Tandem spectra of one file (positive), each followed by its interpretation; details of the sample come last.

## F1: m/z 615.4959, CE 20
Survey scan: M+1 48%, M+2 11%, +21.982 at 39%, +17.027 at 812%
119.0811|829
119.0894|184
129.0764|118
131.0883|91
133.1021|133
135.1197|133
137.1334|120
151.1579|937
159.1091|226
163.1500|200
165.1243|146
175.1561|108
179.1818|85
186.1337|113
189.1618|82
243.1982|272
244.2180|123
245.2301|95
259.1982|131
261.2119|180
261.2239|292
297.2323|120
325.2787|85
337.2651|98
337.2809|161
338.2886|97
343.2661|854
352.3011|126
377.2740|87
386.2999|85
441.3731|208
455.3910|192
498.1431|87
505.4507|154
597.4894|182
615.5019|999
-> Composition C39H67O5+; not identified further. This ion alone may not settle the call. It comes off at 4.6 min.

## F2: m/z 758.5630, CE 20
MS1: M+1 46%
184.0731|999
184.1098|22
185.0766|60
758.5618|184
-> A weak lead: PC 34:2, C42H80NO8P, [M+H]+. It comes off at 4.2 min.
Annotated peaks: 758.5618 C42H81NO8P+ precursor; 184.0731 C5H15NO4P+

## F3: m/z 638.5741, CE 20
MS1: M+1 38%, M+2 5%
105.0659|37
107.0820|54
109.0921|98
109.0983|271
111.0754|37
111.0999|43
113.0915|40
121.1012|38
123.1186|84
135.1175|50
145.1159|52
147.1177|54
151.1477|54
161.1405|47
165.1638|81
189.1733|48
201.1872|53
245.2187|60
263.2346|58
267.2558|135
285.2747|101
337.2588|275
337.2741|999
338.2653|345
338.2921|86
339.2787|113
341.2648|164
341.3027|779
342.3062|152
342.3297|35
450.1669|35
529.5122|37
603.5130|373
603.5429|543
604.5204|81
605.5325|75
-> Tentative composition C39H76NO5+. Class: Glycerolipids. It comes off at 5.6 min.
Annotated peaks: 341.3027 C21H41O3+; 341.2648 C20H37O4+; 338.2653 C20H36NO3+; 337.2741 C21H37O3+; 263.2346 C18H31O+; 201.1872 C12H25O2+; 165.1638 C12H21+; 151.1477 C11H19+; 147.1177 C11H15+; 135.1175 C10H15+; 123.1186 C9H15+

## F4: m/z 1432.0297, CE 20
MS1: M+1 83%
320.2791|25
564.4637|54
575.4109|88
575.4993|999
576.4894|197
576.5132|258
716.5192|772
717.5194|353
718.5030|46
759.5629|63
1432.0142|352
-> Composition C78H149N2O16P2+; not identified further. This ion alone may not settle the call. Much of the strong signal is not assigned to this ion. It comes off at 4.2 min.

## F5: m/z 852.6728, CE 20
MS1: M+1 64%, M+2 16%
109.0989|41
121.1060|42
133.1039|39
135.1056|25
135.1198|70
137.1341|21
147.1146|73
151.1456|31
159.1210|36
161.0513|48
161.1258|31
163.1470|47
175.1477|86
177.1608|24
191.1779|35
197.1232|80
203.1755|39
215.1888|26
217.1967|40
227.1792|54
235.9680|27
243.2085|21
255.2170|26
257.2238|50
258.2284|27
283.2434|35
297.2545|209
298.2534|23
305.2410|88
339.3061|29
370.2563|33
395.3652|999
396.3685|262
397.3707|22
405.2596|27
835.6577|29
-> [M+NH4]+ of C53H86O7; a weak lead is CCC=CCC=CCC=CCC=CCCCCC(=O)OCC1OC(OC2CCC3(C)C(=CCC4C3CCC3(C)C(C(C)CCC(CC)C(C)C)CCC43)C2)C(O)C(O)C1O or something close to it. Class: Steroids and steroid derivatives. It comes off at 5.4 min.
Chance of each structure for C53H86O7 [M+NH4]+: CCC=CCC=CCC=CCC=CCCCCC(=O)OCC1OC(OC2CCC3(C)C(=CCC4C3CCC3(C)C(C(C)CCC(CC)C(C)C)CCC43)C2)C(O)C(O)C1O: 0.25; 18:3-Glc-Stigmasterol, CCC=CCC=CCC=CCCCCCCCC(=O)OCC1OC(OC2CCC3(C)C(=CCC4C3CCC3(C)C(C(C)C=CC(CC)C(C)C)CCC43)C2)C(O)C(O)C1O: 0.06; other: 0.69
Annotated peaks: 395.3652 C29H47+; 297.2545 C22H33+; 257.2238 C19H29+; 227.1792 C17H23+; 217.1967 C16H25+; 175.1477 C13H19+; 163.1470 C12H19+

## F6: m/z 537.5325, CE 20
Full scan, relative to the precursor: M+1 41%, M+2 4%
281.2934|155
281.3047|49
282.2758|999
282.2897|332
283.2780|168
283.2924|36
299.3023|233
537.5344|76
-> Composition C34H69N2O2+; not identified further. Much of the strong signal is not assigned to this ion. It comes off at 4.7 min.

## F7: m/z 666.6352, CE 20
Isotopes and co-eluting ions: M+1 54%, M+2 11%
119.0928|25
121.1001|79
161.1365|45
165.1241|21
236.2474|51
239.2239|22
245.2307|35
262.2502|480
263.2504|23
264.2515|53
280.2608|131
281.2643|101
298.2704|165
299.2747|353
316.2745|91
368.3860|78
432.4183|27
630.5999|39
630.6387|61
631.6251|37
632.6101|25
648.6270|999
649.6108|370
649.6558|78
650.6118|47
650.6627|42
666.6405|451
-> C42H84NO4+; most likely C42H83NO4 as [M+H]+. No structure assigned. Class: Sphingolipids. It comes off at 5.9 min.
Annotated peaks: 666.6405 C42H84NO4+ precursor; 649.6108 C42H81O4+ (loss of NH3); 648.6270 C42H82NO3+ (loss of H2O); 368.3860 C24H50NO+; 299.2747 C22H35+; 280.2608 C18H34NO+; 262.2502 C18H32N+; 121.1001 C9H13+

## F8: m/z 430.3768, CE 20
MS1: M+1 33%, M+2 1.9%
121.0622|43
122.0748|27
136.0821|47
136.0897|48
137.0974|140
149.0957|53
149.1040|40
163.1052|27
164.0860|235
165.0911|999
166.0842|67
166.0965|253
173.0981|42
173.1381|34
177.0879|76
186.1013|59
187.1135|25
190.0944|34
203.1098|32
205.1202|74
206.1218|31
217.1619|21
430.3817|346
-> Tentative composition C29H49O2+. The selected precursor is its M+1 isotope peak. It comes off at 4.4 min.

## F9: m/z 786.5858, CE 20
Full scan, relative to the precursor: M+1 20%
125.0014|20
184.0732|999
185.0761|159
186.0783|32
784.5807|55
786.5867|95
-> Likely the lipid PC 36:3 (C44H82NO8P, [M+H]+). The selected precursor is its M+2 isotope peak. It comes off at 4.3 min.

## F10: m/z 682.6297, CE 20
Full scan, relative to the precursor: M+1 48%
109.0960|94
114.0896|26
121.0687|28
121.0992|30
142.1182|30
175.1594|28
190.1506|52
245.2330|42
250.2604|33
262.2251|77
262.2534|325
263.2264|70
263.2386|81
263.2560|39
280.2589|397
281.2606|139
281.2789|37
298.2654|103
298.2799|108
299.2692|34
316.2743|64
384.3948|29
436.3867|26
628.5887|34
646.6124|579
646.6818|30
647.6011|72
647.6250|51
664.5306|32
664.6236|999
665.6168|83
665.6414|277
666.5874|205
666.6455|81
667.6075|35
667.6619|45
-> C42H84NO5+; most likely C42H83NO5 as [M+H]+. No structure assigned. Class: Sphingolipids. It comes off at 5.7 min.
Annotated peaks: 664.6236 C42H82NO4+ (loss of H2O); 647.6011 C42H79O4+ (loss of H2O + NH3); 646.6124 C42H80NO3+ (loss of 2 H2O); 263.2386 C18H31O+; 262.2534 C18H32N+

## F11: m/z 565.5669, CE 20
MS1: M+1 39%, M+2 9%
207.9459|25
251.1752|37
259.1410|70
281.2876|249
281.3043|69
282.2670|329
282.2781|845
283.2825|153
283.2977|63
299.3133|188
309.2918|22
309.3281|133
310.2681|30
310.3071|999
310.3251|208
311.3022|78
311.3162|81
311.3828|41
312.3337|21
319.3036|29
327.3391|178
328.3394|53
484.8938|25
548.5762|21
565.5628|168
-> [M+H]+ of C36H72N2O2; a weak lead is N-[2-(hexadecanoylamino)ethyl]octadecanamide, CCCCCCCCCCCCCCCCCC(=O)NCCNC(=O)CCCCCCCCCCCCCCC or something close to it. This scan alone may not settle the call. It comes off at 5.2 min.
Chance of each structure for C36H72N2O2 [M+H]+: N-[2-(hexadecanoylamino)ethyl]octadecanamide, CCCCCCCCCCCCCCCCCC(=O)NCCNC(=O)CCCCCCCCCCCCCCC: 0.69; other: 0.31
Annotated peaks: 565.5628 C36H73N2O2+ precursor; 327.3391 C20H43N2O+; 311.3022 C19H39N2O+; 310.3071 C20H40NO+; 309.3281 C20H41N2+; 283.2977 C19H39O+; 282.2781 C18H36NO+

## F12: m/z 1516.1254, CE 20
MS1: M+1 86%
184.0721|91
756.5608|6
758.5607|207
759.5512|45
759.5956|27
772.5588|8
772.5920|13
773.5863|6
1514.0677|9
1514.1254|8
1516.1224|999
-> Composition C84H161N2O16P2+; not identified further. This ion alone may not settle the call. It comes off at 4.2 min.

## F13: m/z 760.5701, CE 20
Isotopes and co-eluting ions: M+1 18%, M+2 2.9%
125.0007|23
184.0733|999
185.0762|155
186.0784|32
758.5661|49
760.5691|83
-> Likely the lipid PC 34:2 (C42H80NO8P, [M+H]+). The selected precursor is its M+2 isotope peak. It comes off at 4.2 min.

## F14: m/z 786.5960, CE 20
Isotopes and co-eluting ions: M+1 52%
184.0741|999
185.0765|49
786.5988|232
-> Composition C44H85NO8P+; not identified further. Class: Glycerophospholipids. This scan alone may not settle the call. It comes off at 4.6 min.

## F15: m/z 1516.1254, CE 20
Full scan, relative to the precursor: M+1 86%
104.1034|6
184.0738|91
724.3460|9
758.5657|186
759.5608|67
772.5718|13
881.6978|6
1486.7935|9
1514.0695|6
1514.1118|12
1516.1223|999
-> Composition C84H161N2O16P2+; not identified further. This ion alone may not settle the call. It comes off at 4.2 min.

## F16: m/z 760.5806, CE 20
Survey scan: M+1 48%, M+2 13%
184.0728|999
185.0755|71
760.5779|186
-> C42H83NO8P+; most likely C42H82NO8P as [M+H]+. No structure assigned. Class: Glycerophospholipids. This scan alone may not settle the call. It comes off at 4.5 min.
Annotated peaks: 760.5779 C42H83NO8P+ precursor; 184.0728 C5H15NO4P+

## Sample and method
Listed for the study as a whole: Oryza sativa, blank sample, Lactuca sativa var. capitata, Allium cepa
MS platform: Waters Xevo G2 Q-Tof
Sample metadata: tissue: fruit; organism: Fragaria x ananassa
Title: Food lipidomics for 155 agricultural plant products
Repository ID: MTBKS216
